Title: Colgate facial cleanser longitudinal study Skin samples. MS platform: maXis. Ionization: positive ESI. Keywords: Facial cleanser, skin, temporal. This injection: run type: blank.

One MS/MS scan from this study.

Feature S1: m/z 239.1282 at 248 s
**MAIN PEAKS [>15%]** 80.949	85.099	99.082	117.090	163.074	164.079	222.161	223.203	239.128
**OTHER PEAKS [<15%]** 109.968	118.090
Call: Ion formula C13H19O4+; adduct and structure open. This scan alone may not settle the call. Much of the strong signal is not assigned to this ion.
